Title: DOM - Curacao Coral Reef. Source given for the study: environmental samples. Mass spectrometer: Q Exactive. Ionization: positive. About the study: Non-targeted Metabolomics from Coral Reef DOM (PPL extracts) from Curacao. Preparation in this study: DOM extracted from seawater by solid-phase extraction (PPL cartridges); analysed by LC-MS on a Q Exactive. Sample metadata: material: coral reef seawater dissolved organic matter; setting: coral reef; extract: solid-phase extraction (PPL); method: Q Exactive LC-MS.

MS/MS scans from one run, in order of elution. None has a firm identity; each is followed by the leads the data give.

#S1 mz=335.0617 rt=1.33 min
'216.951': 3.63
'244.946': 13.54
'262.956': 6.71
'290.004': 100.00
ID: Losses from the precursor: C2H7N to 290.004. Ranked ion formulas (unconfirmed): C16H16ClN2O2S+ 0.88. Top candidate: [M+H]+ of C16H15ClN2O2S.

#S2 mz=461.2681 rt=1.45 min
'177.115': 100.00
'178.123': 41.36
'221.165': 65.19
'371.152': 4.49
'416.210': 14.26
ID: Losses from the precursor: C2H7N to 416.210. Ranked ion formulas (unconfirmed): C22H41N2O6S+ 0.17.

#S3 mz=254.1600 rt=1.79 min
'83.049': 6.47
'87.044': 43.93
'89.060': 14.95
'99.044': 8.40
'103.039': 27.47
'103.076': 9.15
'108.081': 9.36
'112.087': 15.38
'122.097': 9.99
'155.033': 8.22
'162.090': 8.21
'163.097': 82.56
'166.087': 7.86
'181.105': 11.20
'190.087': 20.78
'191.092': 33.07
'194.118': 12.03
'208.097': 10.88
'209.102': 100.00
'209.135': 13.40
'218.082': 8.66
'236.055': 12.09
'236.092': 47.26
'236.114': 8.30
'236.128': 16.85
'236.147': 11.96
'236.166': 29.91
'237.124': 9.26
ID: C10H24NO6+; most likely C10H20O6 as [M+NH4]+. No structure assigned.
Peak formulas, by exact mass: 209.102 C8H17O6+ loss of C2H7N | 191.092 C8H15O5+ loss of C2H9NO | 166.087 C9H12NO2+ loss of CH12O4 | 163.097 C7H15O4+ loss of C3H9NO2 | 103.076 C5H11O2+ | 103.039 C4H7O3+ | 99.044 C5H7O2+ | 89.060 C4H9O2+ | 87.044 C4H7O2+ | 83.049 C5H7O+

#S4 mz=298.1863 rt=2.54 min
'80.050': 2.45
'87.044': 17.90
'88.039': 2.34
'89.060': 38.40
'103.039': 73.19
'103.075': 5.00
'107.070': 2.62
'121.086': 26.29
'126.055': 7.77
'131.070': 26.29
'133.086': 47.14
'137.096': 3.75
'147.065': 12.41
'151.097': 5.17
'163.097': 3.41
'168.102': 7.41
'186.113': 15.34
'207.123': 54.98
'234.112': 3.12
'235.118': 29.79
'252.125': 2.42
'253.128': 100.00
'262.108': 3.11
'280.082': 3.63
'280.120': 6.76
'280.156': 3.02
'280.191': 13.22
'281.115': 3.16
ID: C12H28NO7+; most likely C12H24O7 as [M+NH4]+. No structure assigned.
Chance of each structure for C12H24O7 [M+NH4]+: CCOC(=O)COCCOCCOCCOCCO, p=26% | none of these, p=74%
Peak formulas, by exact mass: 253.128 C10H21O7+ loss of C2H7N | 235.118 C10H19O6+ loss of C2H9NO | 207.123 C9H19O5+ loss of C3H9NO2 | 186.113 C9H16NO3+ | 168.102 C9H14NO2+ | 151.097 C6H15O4+ | 147.065 C6H11O4+ | 133.086 C6H13O3+ | 131.070 C6H11O3+ | 121.086 C5H13O3+ | 103.075 C5H11O2+ | 103.039 C4H7O3+ | 89.060 C4H9O2+ | 87.044 C4H7O2+

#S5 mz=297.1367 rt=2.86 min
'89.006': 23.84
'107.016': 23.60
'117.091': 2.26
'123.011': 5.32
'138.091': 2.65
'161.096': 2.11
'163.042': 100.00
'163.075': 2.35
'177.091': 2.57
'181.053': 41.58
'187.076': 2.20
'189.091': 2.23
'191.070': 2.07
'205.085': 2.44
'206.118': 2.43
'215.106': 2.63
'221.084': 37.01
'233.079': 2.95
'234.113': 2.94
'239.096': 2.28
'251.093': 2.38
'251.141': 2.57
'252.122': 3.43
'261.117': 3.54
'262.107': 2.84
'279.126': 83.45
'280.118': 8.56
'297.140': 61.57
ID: Losses from the precursor: H2O to 279.126. Ranked ion formulas (unconfirmed): C12H25O6S+ 0.85. Top candidate: [M+H]+ of C12H24O6S. Assuming C12H25O6S+: fragment formulas: 279.126 C12H23O5S+, 221.084 C9H17O4S+, 181.053 C6H13O4S+, 163.042 C6H11O3S+, 123.011 C3H7O3S+, 107.016 C3H7O2S+, 89.006 C3H5OS+.

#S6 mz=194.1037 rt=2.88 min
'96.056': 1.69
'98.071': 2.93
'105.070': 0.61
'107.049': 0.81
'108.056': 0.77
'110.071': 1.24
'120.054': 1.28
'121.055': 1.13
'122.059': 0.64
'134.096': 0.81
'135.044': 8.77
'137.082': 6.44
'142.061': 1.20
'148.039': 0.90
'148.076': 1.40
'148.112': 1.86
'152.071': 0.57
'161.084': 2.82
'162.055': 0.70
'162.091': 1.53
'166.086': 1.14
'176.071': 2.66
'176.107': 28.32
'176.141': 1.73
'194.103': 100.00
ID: Ion formula probably C8H12N5O+. This spectrum alone may not be enough to confirm it.

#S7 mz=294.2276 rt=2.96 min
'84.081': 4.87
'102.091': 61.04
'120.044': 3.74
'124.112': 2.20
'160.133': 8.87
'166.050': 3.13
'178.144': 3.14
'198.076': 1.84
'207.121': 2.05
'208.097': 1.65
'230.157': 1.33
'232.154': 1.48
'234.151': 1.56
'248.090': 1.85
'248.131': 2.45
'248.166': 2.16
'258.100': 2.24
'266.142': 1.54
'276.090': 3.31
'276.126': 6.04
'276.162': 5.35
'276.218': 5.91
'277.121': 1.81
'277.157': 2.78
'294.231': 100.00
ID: Ranked ion formulas (unconfirmed): C14H32NO5+ 0.75. Assuming C14H32NO5+: fragment formulas: 178.144 C8H20NO3+, 160.133 C8H18NO2+, 102.091 C5H12NO+, 84.081 C5H10N+.

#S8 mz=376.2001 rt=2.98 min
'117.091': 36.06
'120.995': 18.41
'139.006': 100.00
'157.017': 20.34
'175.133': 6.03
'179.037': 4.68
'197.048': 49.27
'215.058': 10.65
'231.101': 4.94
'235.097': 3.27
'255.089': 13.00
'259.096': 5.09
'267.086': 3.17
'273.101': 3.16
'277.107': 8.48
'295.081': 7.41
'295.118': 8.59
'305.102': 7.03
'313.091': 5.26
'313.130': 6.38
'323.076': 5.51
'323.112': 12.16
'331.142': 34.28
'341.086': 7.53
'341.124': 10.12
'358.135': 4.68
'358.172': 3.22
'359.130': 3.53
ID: C14H34NO8S+; most likely C14H30O8S as [M+NH4]+. No structure assigned.
Peak formulas, by exact mass: 331.142 C12H27O8S+ loss of C2H7N | 215.058 C6H15O6S+ | 197.048 C6H13O5S+ | 175.133 C9H19O3+ | 157.017 C3H9O5S+ | 139.006 C3H7O4S+ | 120.995 C3H5O3S+ | 117.091 C6H13O2+

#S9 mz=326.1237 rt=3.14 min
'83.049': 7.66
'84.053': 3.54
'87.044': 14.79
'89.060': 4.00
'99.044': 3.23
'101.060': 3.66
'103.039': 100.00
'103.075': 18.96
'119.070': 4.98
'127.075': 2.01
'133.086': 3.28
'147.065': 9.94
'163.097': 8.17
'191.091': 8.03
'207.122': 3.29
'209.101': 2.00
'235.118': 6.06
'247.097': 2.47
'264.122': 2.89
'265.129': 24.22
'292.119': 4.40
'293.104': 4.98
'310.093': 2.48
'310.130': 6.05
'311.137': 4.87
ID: Ion formula probably C15H20NO7+.
Peak formulas, by exact mass: 191.091 C8H15O5+ | 163.097 C7H15O4+ | 147.065 C6H11O4+ | 119.070 C5H11O3+ | 103.075 C5H11O2+ | 103.039 C4H7O3+ | 87.044 C4H7O2+ | 83.049 C5H7O+

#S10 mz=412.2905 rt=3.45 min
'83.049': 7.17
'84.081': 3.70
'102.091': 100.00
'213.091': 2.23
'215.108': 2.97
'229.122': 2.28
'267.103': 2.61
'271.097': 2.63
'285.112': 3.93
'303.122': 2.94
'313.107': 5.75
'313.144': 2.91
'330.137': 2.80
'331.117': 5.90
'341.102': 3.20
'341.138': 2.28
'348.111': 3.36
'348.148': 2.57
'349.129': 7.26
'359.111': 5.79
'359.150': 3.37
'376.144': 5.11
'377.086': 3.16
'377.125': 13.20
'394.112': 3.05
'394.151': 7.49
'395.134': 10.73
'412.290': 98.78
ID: By mass alone: 102.091 C5H12NO+, 83.049 C5H7O+. Ranked ion formulas (unconfirmed): C19H42NO8+ 0.13.

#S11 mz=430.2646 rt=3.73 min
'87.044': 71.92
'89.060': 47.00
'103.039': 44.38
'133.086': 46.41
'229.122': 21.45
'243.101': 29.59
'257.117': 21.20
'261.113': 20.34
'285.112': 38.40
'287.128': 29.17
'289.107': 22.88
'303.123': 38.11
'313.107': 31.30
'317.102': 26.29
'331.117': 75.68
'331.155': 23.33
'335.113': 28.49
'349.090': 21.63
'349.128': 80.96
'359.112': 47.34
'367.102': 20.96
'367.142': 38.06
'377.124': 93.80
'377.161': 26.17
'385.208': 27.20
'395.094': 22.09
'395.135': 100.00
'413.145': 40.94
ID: C18H40NO10+; most likely C18H36O10 as [M+NH4]+. No structure assigned. Much of the strong signal is not assigned to this ion.

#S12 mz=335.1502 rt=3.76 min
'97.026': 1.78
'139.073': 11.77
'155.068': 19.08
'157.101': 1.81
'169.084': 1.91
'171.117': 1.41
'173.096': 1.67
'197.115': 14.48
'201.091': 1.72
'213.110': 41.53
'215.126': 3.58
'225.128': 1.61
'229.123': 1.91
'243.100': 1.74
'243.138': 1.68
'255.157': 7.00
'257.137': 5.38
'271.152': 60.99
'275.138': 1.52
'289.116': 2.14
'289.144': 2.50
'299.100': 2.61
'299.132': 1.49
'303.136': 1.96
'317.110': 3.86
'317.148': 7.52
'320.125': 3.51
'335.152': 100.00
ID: Ion formula probably C13H28NaO6S+.
Peak formulas, by exact mass: 335.152 C13H28NaO6S+ precursor | 289.144 C12H26NaO4S+ loss of CH2O2 | 271.152 C12H24NaO5+ loss of CH4OS | 257.137 C11H22NaO5+ loss of C2H6OS | 255.157 C12H24NaO4+ loss of CH4O2S | 215.126 C9H20NaO4+ | 213.110 C9H18NaO4+ | 197.115 C9H18NaO3+ | 155.068 C6H12NaO3+ | 139.073 C6H12NaO2+

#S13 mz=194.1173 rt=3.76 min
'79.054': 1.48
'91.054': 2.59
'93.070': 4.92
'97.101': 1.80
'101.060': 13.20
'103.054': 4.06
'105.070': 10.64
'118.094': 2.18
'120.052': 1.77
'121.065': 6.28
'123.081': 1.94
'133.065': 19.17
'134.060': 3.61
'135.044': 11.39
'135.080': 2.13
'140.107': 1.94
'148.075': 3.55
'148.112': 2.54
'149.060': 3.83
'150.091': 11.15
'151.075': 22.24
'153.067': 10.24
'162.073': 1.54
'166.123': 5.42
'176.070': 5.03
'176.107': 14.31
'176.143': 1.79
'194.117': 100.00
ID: Ion formula probably C11H16NO2+.
Peak formulas, by exact mass: 194.117 C11H16NO2+ precursor | 176.107 C11H14NO+ loss of H2O | 166.123 C10H16NO+ loss of CO | 151.075 C9H11O2+ loss of C2H5N | 150.091 C9H12NO+ loss of C2H4O | 149.060 C9H9O2+ loss of C2H7N | 148.112 C10H14N+ loss of CH2O2 | 148.075 C9H10NO+ loss of C2H6O | 140.107 C8H14NO+ loss of C3H2O | 135.080 C9H11O+ loss of C2H5NO | 135.044 C8H7O2+ loss of C3H9N | 134.060 C8H8NO+ loss of C3H8O | 133.065 C9H9O+ loss of C2H7NO | 123.081 C8H11O+ loss of C3H5NO | 121.065 C8H9O+ loss of C3H7NO | 105.070 C8H9+ loss of C3H7NO2 | 103.054 C8H7+ loss of C3H9NO2 | 101.060 C5H9O2+ loss of C6H7N | 97.101 C7H13+ loss of C4H3NO2 | 93.070 C7H9+ | 91.054 C7H7+ | 79.054 C6H7+

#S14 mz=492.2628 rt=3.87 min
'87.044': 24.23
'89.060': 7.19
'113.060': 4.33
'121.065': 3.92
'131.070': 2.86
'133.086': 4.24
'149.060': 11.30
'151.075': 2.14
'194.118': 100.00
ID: Ranked ion formulas (unconfirmed): C23H42NO8S+ 0.53. Assuming C23H42NO8S+: fragment formulas: 194.118 C11H16NO2+, 149.060 C9H9O2+, 133.086 C6H13O3+, 113.060 C6H9O2+, 89.060 C4H9O2+, 87.044 C4H7O2+.

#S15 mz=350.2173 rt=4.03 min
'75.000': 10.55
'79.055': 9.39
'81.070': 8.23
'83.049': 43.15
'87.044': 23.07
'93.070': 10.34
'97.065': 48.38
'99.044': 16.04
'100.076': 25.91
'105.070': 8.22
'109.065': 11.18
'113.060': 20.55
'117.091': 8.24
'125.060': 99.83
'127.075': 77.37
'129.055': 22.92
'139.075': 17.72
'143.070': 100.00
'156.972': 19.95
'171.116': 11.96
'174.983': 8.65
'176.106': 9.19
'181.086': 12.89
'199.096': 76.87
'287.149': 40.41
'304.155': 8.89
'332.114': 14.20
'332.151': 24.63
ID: Ion formula probably C16H32NO7+.
Peak formulas, by exact mass: 287.149 C14H23O6+ loss of C2H9NO | 181.086 C10H13O3+ | 176.106 C11H14NO+ | 171.116 C13H15+ | 143.070 C7H11O3+ | 139.075 C8H11O2+ | 129.055 C6H9O3+ | 127.075 C7H11O2+ | 125.060 C7H9O2+ | 117.091 C6H13O2+ | 113.060 C6H9O2+ | 109.065 C7H9O+ | 105.070 C8H9+ | 100.076 C5H10NO+ | 99.044 C5H7O2+ | 97.065 C6H9O+ | 93.070 C7H9+ | 87.044 C4H7O2+ | 83.049 C5H7O+ | 81.070 C6H9+ | 79.055 C6H7+

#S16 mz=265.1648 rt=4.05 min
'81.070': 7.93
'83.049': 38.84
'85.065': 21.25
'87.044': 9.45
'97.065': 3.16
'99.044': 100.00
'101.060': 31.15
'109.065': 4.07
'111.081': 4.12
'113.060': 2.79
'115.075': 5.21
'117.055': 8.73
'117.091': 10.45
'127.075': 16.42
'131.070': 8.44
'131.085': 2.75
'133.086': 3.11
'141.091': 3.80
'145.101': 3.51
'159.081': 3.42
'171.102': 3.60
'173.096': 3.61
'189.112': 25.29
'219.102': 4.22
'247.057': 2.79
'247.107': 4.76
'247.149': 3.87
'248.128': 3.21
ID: C12H25O6+; most likely C12H24O6 as [M+H]+. No structure assigned.
Peak formulas, by exact mass: 189.112 C9H17O4+ loss of C3H8O2 | 131.070 C6H11O3+ | 127.075 C7H11O2+ | 117.091 C6H13O2+ | 117.055 C5H9O3+ | 115.075 C6H11O2+ | 111.081 C7H11O+ | 109.065 C7H9O+ | 101.060 C5H9O2+ | 99.044 C5H7O2+ | 87.044 C4H7O2+ | 85.065 C5H9O+ | 83.049 C5H7O+ | 81.070 C6H9+

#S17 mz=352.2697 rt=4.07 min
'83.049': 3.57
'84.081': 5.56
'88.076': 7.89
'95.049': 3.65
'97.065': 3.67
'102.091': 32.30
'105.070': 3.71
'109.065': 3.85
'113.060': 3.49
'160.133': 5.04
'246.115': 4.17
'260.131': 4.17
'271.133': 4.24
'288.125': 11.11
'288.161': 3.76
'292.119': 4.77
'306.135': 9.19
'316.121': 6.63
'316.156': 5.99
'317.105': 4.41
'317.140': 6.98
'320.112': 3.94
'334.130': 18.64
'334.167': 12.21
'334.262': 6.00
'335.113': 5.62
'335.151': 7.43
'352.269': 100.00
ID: By mass alone: 160.133 C8H18NO2+, 113.060 C6H9O2+, 109.065 C7H9O+, 105.070 C8H9+, 102.091 C5H12NO+, 97.065 C6H9O+, 95.049 C6H7O+, 88.076 C4H10NO+, 84.081 C5H10N+, 83.049 C5H7O+. Possible markers: 84.081 (lysine or pipecolate immonium).

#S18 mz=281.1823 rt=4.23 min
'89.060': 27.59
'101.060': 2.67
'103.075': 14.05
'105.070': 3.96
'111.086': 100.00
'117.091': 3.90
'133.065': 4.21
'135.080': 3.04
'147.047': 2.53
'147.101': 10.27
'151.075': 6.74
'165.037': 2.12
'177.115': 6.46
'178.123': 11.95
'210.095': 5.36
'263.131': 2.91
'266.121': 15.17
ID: By mass alone: 147.101 C7H15O3+, 103.075 C5H11O2+, 89.060 C4H9O2+. Possible markers: 89.060 (polyethylene glycol unit).

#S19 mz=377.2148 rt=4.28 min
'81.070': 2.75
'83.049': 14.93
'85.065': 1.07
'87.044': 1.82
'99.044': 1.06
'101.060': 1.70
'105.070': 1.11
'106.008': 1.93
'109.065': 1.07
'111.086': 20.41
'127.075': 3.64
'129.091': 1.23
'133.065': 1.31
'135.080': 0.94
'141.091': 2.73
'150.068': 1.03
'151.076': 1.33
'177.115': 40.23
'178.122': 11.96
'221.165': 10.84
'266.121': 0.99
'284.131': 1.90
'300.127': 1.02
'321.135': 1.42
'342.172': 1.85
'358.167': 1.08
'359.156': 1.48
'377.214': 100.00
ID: Composition C16H34NaO8+; not identified further. Another ion of the same compound would help confirm this.
